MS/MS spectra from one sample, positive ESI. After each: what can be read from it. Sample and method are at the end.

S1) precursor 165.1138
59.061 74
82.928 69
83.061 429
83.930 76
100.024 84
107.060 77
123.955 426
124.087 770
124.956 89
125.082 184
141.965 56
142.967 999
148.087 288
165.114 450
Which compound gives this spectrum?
Composition C8H13N4+; not identified further. Confidence 0.91. Eluted at 8.2 min.
Fragment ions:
  59.061 C2H7N2+
  83.061 C4H7N2+ loss of C4H6N2
  107.060 C6H7N2+ loss of C2H6N2
  124.087 C6H10N3+ loss of C2H3N
  125.082 C5H9N4+ loss of C3H4
  148.087 C8H10N3+ loss of NH3
  165.114 C8H13N4+ (precursor)

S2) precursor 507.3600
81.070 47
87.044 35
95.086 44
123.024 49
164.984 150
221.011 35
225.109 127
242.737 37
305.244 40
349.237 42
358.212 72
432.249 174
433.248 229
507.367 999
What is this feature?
Small ions: 95.086 C7H11+, 87.044 C4H7O2+, 81.070 C6H9+. Eluted at 8.5 min.

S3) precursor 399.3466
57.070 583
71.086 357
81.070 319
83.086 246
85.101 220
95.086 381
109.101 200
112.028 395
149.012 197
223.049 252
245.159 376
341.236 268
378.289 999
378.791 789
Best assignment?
Composition C24H47O4+; not identified further. A better scan would help confirm this. Some main peaks are unassigned, so the spectrum may be mixed. Eluted at 8.5 min.

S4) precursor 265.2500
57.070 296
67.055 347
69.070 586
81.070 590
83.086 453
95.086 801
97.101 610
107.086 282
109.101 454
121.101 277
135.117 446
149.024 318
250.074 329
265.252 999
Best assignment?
Tentative formulas, best first: C16H34NaO+ (score 0.15, explains 77%). Small ions: 57.070 C4H9+. Eluted at 8.6 min.

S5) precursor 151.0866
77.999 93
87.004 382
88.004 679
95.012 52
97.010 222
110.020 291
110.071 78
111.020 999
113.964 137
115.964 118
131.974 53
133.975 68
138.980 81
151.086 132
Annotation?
Ion formula probably C8H11N2O+. Some main peaks are unassigned, so the spectrum may be mixed. Eluted at 8.7 min.

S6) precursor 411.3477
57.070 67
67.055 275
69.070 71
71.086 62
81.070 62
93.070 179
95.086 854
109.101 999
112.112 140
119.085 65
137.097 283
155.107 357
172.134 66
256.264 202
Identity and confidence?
C25H47O4+; most likely C25H46O4 as [M+H]+. No structure assigned. Confidence 0.89. Eluted at 8.9 min.
Structure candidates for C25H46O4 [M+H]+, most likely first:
  CCCCCCCCCCCCCCCC(=O)OC1CC(=O)OC(C(C)C)C1C (in silico) (0.07)
  CCCCCCCCCCCCCCCC(=O)OCC1(CC(=O)O)CCCCC1 (in silico) (0.03)
  CCCCCCCCCCCCCCCC(=O)OC1CC(=O)OC(C(C)CC)C1 (in silico) (0.03)
  something else (0.87)
Fragment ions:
  57.070 C4H9+
  67.055 C5H7+
  69.070 C5H9+
  71.086 C5H11+
  81.070 C6H9+
  93.070 C7H9+
  95.086 C7H11+
  109.101 C8H13+
  119.085 C9H11+
  137.097 C9H13O+
  155.107 C9H15O2+

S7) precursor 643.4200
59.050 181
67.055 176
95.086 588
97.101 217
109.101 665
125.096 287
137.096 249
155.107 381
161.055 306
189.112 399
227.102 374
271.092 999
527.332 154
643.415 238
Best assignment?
Small ions: 155.107 C9H15O2+, 137.096 C9H13O+, 125.096 C8H13O+, 109.101 C8H13+, 97.101 C7H13+, 95.086 C7H11+, 67.055 C5H7+, 59.050 C3H7O+. Eluted at 9.1 min.

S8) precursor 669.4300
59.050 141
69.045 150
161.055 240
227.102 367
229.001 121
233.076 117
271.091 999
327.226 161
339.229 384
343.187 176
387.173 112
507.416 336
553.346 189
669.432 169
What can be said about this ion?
Small ions: 69.045 C3H5N2+, 59.050 C3H7O+. Eluted at 9.2 min.

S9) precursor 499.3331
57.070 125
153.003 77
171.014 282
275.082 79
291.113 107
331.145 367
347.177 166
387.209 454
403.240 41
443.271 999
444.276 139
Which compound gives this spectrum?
Ion formula probably C31H48O3P+. Class: Benzene and substituted derivatives. Confidence 0.59. Eluted at 9.2 min.
Fragment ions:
  57.070 C4H9+
  275.082 C15H16O3P+
  331.145 C19H24O3P+
  347.177 C20H28O3P+
  387.209 C23H32O3P+
  403.240 C24H36O3P+ loss of C7H12
  443.271 C27H40O3P+ loss of C4H8

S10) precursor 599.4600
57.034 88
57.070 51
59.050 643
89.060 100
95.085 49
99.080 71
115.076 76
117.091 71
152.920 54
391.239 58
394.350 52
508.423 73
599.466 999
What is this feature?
Small ions: 117.091 C6H13O2+, 115.076 C6H11O2+, 99.080 C6H11O+, 95.085 C7H11+, 89.060 C4H9O2+, 59.050 C3H7O+, 57.070 C4H9+, 57.034 C3H5O+. Possible markers: 89.060 (polyethylene glycol unit). Eluted at 9.4 min.

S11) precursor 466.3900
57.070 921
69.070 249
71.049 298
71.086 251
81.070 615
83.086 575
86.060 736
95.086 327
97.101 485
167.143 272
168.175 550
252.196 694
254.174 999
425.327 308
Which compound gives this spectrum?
Tentative formulas, best first: C28H52NO4+ (score 0.71, explains 92%). Assuming C28H52NO4+: assigned ions: 254.174 C14H24NO3+, 252.196 C15H26NO2+, 168.175 C11H22N+, 167.143 C11H19O+, 97.101 C7H13+, 95.086 C7H11+, 86.060 C4H8NO+, 83.086 C6H11+, 81.070 C6H9+, 71.086 C5H11+, 71.049 C4H7O+, 69.070 C5H9+, 57.070 C4H9+. Eluted at 9.4 min.

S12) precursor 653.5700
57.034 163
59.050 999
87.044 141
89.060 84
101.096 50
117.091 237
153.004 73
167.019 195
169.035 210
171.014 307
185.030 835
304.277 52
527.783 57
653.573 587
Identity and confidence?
Composition C40H77O6+; not identified further. A better scan would help confirm this. Eluted at 9.4 min.

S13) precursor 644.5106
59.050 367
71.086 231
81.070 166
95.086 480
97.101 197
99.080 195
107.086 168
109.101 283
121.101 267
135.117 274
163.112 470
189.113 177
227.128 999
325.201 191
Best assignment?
Tentative formulas, best first: C36H70NO8+ (score 0.57, explains 96%). Assuming C36H70NO8+: peaks explained: 325.201 C18H29O5+, 227.128 C12H19O4+, 189.113 C9H17O4+, 163.112 C11H15O+, 135.117 C10H15+, 121.101 C9H13+, 109.101 C8H13+, 107.086 C8H11+, 99.080 C6H11O+, 97.101 C7H13+, 95.086 C7H11+, 81.070 C6H9+, 71.086 C5H11+, 59.050 C3H7O+. Eluted at 9.5 min.

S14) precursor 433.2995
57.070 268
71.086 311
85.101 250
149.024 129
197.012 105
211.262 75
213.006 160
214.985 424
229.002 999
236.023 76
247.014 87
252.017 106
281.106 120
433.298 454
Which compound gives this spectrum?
Small ions: 85.101 C6H13+, 71.086 C5H11+, 57.070 C4H9+. Eluted at 9.5 min.

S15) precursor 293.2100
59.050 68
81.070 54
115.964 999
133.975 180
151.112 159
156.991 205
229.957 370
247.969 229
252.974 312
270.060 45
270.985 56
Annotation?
Small ions: 151.112 C10H15O+, 81.070 C6H9+, 59.050 C3H7O+. Eluted at 9.6 min.

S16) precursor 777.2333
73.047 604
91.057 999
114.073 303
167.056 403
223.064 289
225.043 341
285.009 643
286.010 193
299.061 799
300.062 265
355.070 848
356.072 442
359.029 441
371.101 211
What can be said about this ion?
Reads as siloxane background ion. Confidence 0.95. Eluted at 9.6 min.

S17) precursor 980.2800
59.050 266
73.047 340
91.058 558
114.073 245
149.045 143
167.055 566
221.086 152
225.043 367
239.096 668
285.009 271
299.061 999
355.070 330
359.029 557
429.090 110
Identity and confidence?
Small ions: 149.045 C5H9O5+, 59.050 C3H7O+. Eluted at 9.7 min.

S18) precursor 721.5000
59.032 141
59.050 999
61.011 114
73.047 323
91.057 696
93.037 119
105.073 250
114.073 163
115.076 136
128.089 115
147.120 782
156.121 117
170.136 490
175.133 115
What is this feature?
Small ions: 115.076 C6H11O2+, 59.050 C3H7O+. Eluted at 9.7 min.

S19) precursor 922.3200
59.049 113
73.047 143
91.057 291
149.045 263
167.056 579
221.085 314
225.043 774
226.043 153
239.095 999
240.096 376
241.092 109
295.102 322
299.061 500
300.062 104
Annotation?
Reads as siloxane background ion. Confidence 0.95. Eluted at 9.7 min.

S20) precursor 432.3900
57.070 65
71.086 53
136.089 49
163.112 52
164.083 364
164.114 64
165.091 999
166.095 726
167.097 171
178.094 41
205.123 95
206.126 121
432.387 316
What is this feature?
Small ions: 163.112 C11H15O+, 71.086 C5H11+, 57.070 C4H9+. Eluted at 10.1 min.

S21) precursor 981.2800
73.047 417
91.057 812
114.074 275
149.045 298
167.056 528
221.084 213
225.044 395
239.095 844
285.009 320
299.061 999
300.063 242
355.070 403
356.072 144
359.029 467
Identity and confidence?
Reads as siloxane background ion. Confidence 0.95. Eluted at 10.2 min.

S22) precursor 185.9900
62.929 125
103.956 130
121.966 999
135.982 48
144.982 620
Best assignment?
Reads as inorganic or metal-containing ion. Confidence 0.80. Eluted at 10.5 min.

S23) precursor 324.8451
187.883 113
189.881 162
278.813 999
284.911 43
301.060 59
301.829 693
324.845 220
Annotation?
Reads as inorganic or metal-containing ion. Confidence 0.80. Eluted at 10.5 min.

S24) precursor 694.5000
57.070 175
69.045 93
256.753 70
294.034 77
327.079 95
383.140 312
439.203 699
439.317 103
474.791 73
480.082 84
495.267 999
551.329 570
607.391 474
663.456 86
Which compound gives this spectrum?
Small ions: 69.045 C3H5N2+, 57.070 C4H9+. Eluted at 10.6 min.

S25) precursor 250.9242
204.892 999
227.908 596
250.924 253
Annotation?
Reads as inorganic or metal-containing ion. Confidence 0.80. Eluted at 11.3 min.

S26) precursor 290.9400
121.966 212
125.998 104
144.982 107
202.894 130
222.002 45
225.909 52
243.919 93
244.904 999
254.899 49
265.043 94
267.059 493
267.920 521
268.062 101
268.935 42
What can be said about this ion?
Reads as inorganic or metal-containing ion. Confidence 0.80. Eluted at 11.4 min.

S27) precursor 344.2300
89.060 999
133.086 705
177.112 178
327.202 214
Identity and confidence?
Small ions: 133.086 C6H13O3+, 89.060 C4H9O2+. Possible markers: 133.086 (polyethylene glycol unit), 89.060 (polyethylene glycol unit). Eluted at 11.7 min.

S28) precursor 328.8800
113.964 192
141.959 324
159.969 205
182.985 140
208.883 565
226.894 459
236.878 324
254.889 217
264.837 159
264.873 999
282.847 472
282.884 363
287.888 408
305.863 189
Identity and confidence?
Reads as inorganic or metal-containing ion. Confidence 0.65. Eluted at 11.9 min.

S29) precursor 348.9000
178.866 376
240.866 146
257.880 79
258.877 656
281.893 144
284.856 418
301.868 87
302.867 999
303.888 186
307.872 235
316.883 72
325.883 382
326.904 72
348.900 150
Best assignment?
Reads as inorganic or metal-containing ion. Confidence 0.80. Eluted at 11.9 min.

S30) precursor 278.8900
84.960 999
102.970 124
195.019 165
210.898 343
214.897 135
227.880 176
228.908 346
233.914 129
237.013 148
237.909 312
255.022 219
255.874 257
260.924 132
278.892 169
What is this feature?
Reads as inorganic or metal-containing ion. Confidence 0.80. Eluted at 12.0 min.

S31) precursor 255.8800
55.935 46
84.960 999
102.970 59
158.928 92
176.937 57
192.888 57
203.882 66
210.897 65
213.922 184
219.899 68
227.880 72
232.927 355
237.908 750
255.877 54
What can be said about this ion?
Reads as inorganic or metal-containing ion. Confidence 0.65. Eluted at 12.5 min.

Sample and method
Species: Mus musculus
Acquired on: Q Exactive
Preparation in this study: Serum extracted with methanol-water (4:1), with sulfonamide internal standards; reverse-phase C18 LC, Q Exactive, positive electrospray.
Material: serum
Strain: C57BL/6N
Extract: methanol-water (4:1)
Method: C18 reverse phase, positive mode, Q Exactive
Title: ONR Primary - plasma
MassIVE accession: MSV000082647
